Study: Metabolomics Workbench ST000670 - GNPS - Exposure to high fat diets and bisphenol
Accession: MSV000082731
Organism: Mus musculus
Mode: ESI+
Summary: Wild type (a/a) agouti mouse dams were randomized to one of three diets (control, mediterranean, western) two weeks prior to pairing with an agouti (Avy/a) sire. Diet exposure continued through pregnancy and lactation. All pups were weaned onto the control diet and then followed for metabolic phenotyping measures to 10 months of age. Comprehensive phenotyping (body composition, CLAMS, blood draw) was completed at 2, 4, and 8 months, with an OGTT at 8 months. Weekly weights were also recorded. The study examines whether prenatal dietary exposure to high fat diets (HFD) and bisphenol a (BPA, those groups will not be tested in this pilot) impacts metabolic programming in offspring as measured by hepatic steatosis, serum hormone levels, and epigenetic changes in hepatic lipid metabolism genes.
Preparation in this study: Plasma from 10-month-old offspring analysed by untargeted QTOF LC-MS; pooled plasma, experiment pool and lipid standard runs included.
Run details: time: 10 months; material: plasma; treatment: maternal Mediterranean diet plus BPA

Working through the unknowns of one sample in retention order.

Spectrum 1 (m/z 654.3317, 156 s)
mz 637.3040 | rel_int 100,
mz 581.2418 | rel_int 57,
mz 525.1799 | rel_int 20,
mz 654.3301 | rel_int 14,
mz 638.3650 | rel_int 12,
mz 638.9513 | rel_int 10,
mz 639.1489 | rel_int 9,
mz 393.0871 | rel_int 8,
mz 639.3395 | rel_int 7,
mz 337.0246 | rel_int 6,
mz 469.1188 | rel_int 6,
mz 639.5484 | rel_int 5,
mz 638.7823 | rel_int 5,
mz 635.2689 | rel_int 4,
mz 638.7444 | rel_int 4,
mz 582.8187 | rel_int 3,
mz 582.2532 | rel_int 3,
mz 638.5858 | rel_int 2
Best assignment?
[M+NH4]+ of C33H50O8P2; best candidate, uncertain: CC(C)(C)c1ccc(OP2(=O)OCC3(CO2)COP(=O)(Oc2ccc(C(C)(C)C)cc2C(C)(C)C)OC3)c(C(C)(C)C)c1. (p = 0.62).
Peak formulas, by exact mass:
- 393.0871 C15H23O8P2+
- 469.1188 C21H27O8P2+
- 525.1799 C25H35O8P2+
- 581.2418 C29H43O8P2+ (loss of C4H11N)
- 637.3040 C33H51O8P2+ (loss of NH3)
- 654.3301 C33H54NO8P2+ precursor
Ranked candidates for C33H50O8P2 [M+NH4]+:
- CC(C)(C)c1ccc(OP2(=O)OCC3(CO2)COP(=O)(Oc2ccc(C(C)(C)C)cc2C(C)(C)C)OC3)c(C(C)(C)C)c1 (0.62)
- not listed (0.38)

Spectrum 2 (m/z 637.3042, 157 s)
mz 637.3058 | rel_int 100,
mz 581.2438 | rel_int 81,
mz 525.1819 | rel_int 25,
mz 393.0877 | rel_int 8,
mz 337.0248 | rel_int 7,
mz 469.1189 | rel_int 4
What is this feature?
Ion formula probably C33H51O8P2+. This ion alone may not settle the call. (p = 0.73).
Peak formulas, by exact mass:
- 393.0877 C15H23O8P2+
- 469.1189 C21H27O8P2+
- 525.1819 C25H35O8P2+
- 581.2438 C29H43O8P2+ (loss of C4H8)
- 637.3058 C33H51O8P2+ precursor

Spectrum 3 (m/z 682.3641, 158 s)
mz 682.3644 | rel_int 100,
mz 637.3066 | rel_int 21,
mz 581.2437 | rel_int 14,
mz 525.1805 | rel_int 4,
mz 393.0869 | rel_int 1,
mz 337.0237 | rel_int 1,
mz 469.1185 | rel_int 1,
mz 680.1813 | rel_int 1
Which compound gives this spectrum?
Candidate ion formulas, none certain: C31H56NO15+ 0.32. Losses from the precursor: C2H7N to 637.3066.

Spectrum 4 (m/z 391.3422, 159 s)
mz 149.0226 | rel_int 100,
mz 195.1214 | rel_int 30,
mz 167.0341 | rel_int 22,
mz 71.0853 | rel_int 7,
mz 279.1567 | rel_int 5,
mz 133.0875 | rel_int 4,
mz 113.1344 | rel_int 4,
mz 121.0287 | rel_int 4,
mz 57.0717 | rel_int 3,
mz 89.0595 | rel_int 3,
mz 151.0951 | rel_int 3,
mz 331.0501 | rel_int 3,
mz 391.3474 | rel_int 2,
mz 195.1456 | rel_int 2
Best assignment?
Composition C22H47O5+; not identified further. A better scan would help confirm this.

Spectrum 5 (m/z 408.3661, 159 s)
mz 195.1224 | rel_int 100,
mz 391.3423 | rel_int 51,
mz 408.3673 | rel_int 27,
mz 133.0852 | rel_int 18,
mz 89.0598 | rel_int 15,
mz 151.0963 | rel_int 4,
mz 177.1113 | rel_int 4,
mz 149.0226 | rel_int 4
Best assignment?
Tentatively 2-[2-[2-(2-tetradecoxyethoxy)ethoxy]ethoxy]ethanol, CCCCCCCCCCCCCCOCCOCCOCCOCCO or a related isomer (C22H46O5, [M+NH4]+). Class: Organooxygen compounds. (p = 0.51).
Peak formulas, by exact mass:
- 151.0963 C6H15O4+
- 195.1224 C8H19O5+
- 391.3423 C22H47O5+ (loss of NH3)
- 408.3673 C22H50NO5+ precursor
Ranked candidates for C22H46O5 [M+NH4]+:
- 2-[2-[2-(2-tetradecoxyethoxy)ethoxy]ethoxy]ethanol, CCCCCCCCCCCCCCOCCOCCOCCOCCO (0.51)
- not listed (0.49)

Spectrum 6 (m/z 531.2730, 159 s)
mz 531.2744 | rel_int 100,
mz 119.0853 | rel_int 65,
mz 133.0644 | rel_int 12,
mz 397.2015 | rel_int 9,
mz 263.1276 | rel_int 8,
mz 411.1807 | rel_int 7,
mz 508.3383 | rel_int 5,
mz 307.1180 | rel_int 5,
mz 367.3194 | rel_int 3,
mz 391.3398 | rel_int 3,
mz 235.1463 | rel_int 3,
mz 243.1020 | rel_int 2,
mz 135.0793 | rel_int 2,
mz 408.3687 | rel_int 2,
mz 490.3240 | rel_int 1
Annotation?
Ion formula probably C33H39O6+. This ion alone may not settle the call. (p = 0.68).
Peak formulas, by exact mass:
- 119.0853 C9H11+
- 133.0644 C9H9O+
- 235.1463 C18H19+
- 263.1276 C15H19O4+
- 307.1180 C16H19O6+
- 397.2015 C24H29O5+
- 411.1807 C24H27O6+
- 531.2744 C33H39O6+ precursor

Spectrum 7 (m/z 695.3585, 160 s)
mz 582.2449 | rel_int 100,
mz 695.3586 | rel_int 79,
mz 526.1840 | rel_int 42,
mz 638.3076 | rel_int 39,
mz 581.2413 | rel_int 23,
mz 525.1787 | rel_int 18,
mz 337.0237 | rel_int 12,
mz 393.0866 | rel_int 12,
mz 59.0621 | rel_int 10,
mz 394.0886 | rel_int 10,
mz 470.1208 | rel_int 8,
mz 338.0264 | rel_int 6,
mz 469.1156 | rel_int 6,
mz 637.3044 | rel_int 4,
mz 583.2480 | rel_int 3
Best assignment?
Ion formula probably C35H57N2O8P2+. This ion alone may not settle the call.

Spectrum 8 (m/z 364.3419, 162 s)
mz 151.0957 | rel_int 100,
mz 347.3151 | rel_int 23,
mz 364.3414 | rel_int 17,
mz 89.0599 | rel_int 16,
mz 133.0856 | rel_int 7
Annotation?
Likely 2-[2-(2-tetradecoxyethoxy)ethoxy]ethanol, CCCCCCCCCCCCCCOCCOCCOCCO or a close isomer (C20H42O4, [M+NH4]+). Class: Organooxygen compounds. (p = 0.72).
Peak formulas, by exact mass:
- 151.0957 C6H15O4+
- 347.3151 C20H43O4+ (loss of NH3)
- 364.3414 C20H46NO4+ precursor
Ranked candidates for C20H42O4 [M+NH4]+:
- 2-[2-(2-tetradecoxyethoxy)ethoxy]ethanol, CCCCCCCCCCCCCCOCCOCCOCCO (0.72)
- not listed (0.28)

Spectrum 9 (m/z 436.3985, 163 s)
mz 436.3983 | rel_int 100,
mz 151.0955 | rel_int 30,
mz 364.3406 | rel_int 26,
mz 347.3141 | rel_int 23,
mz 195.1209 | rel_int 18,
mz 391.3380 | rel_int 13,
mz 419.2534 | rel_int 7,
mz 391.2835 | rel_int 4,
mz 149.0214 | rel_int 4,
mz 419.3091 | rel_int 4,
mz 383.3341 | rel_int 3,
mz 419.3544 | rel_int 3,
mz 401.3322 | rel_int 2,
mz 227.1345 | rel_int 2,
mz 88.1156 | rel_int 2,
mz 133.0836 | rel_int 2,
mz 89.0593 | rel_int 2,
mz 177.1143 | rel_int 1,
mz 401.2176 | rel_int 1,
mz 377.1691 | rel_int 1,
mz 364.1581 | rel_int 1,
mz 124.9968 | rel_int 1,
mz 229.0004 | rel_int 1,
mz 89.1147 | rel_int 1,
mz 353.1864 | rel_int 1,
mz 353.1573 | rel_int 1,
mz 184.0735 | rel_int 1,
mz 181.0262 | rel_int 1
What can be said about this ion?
Ion formula probably C24H54NO5+.

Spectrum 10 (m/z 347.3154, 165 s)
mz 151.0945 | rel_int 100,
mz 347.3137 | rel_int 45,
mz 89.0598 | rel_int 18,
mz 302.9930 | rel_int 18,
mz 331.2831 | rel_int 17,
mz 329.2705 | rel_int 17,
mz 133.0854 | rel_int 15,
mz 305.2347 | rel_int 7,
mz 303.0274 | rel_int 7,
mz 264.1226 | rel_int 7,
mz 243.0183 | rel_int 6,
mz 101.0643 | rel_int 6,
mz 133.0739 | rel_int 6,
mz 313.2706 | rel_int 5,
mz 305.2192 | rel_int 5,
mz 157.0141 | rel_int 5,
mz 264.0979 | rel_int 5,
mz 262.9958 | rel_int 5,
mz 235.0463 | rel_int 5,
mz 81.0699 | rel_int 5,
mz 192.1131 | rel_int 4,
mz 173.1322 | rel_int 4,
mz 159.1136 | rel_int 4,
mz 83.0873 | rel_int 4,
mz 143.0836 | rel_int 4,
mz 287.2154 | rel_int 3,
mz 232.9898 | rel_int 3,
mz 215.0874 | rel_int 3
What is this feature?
Ion formula probably C20H43O4+. A better scan would help confirm this.

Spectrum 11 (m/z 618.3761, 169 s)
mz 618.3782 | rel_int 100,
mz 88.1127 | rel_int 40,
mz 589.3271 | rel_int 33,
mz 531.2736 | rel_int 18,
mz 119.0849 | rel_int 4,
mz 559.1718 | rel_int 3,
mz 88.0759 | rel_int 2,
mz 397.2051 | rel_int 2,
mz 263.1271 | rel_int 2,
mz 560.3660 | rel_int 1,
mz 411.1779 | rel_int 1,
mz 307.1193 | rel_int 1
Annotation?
By mass alone: 88.1127 C5H14N+, 88.0759 C4H10NO+.

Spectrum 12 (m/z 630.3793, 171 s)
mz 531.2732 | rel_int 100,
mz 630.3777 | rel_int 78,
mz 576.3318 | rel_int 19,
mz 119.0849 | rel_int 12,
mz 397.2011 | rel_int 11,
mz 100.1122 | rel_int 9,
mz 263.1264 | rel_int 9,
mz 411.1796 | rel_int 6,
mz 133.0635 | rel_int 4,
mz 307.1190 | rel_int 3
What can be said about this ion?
Candidate ion formulas, none certain: C32H57NO9P+ 0.21; C39H52NO6+ 0.17. By mass alone: 100.1122 C6H14N+.

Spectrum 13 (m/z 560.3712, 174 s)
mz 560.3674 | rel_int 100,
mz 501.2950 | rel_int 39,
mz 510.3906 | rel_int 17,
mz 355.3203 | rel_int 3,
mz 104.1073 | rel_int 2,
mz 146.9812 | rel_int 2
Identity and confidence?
Likely formula C27H56NO7P ([M+Na]+, ion C27H56NNaO7P+). Class: Glycerophospholipids. (p = 0.91).
Peak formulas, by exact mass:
- 104.1073 C5H14NO+
- 146.9812 C2H5NaO4P+
- 355.3203 C22H43O3+
- 501.2950 C24H47NaO7P+ (loss of C3H9N)
- 560.3674 C27H56NNaO7P+ precursor

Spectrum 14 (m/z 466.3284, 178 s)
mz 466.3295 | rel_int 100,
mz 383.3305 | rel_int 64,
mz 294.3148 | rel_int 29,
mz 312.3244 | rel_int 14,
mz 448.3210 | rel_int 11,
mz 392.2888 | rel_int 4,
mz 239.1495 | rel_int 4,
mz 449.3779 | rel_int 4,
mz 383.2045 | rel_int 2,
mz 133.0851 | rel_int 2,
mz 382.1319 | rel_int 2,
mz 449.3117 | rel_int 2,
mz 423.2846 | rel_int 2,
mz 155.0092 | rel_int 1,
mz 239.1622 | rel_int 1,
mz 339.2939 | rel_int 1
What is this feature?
Ion formula probably C23H49NO6P+. A better scan would help confirm this.

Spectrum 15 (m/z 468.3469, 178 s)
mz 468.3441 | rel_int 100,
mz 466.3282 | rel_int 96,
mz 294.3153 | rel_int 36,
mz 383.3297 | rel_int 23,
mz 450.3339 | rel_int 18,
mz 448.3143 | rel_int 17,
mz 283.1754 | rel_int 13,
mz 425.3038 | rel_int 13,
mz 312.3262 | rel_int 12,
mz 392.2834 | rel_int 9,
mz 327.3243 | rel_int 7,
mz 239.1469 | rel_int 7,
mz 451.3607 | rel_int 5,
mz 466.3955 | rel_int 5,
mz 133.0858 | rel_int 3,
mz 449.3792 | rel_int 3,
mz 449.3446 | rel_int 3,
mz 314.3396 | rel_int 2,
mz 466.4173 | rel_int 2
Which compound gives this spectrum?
Composition C23H51NO6P+; not identified further.

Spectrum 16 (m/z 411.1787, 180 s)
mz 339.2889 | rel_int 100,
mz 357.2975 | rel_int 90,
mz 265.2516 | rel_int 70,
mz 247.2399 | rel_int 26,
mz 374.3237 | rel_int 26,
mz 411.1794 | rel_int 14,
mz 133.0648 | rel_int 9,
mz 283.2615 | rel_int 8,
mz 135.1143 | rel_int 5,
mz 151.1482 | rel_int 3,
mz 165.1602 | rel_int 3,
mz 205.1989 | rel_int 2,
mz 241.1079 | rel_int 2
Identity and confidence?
Ion formula probably C24H27O6+. A better scan would help confirm this. Much of the strong signal is not assigned to this ion.

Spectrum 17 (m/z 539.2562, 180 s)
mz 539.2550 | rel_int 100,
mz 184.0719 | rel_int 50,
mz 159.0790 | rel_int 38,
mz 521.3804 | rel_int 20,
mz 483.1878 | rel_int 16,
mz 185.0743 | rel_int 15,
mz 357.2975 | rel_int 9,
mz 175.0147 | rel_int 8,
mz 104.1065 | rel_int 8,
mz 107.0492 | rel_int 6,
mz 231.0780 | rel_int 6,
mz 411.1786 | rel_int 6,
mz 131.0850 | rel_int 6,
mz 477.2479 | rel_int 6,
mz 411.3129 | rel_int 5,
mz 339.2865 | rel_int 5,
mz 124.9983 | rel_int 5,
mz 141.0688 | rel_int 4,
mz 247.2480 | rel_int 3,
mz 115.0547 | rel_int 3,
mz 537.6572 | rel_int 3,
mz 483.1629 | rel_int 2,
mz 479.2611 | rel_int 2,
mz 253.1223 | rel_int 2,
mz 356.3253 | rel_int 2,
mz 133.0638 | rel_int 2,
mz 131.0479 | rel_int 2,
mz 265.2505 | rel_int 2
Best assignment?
By mass alone: 131.0850 C10H11+, 115.0547 C9H7+, 104.1065 C5H14NO+. Commonly read as 104.1065 (choline), though other structures fit.

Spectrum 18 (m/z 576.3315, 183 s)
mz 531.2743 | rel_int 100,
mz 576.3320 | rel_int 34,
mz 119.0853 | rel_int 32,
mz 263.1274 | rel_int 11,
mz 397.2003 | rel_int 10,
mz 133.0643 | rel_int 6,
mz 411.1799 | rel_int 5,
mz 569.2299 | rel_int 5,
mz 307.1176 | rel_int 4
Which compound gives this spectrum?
Candidate ion formulas, none certain: C28H51NO9P+ 0.27; C35H46NO6+ 0.10. Losses from the precursor: C2H7N to 531.2743. By mass alone: 119.0853 C9H11+.

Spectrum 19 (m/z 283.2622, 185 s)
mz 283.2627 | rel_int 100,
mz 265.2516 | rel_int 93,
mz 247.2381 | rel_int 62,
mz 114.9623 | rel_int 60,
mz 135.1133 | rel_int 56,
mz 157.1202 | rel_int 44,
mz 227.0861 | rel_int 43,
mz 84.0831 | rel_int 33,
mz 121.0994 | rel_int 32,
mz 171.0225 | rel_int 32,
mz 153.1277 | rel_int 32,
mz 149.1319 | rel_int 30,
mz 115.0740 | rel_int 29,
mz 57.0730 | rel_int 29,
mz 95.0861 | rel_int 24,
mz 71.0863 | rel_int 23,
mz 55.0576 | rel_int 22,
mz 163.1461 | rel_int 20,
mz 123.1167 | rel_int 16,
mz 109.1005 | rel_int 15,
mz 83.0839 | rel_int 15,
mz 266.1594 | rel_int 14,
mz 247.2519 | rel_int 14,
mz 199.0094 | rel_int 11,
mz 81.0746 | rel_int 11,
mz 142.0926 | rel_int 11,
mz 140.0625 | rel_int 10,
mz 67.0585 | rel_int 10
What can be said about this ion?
Composition C18H35O2+; not identified further. A better scan would help confirm this.
